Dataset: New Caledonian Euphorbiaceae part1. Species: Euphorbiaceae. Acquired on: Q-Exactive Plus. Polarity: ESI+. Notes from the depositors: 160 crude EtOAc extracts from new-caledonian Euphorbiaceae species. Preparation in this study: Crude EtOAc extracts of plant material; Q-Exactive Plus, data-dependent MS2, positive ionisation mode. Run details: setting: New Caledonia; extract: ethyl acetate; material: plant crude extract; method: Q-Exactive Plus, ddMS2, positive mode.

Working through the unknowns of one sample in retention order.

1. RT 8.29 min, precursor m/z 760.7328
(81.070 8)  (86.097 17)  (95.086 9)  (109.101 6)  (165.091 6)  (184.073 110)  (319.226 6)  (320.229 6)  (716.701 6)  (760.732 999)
Fragments with one fitting formula: 109.101 C8H13+, 95.086 C7H11+, 86.097 C5H12N+, 81.070 C6H9+.

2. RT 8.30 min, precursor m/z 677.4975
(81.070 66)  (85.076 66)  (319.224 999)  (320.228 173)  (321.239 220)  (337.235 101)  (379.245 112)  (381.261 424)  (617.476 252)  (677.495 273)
Fragments with one fitting formula: 85.076 C4H9N2+, 81.070 C6H9+.

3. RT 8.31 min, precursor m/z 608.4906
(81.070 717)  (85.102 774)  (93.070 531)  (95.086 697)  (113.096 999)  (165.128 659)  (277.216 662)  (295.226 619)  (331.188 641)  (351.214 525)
Fragments with one fitting formula: 95.086 C7H11+, 93.070 C7H9+, 85.102 C6H13+, 81.070 C6H9+.
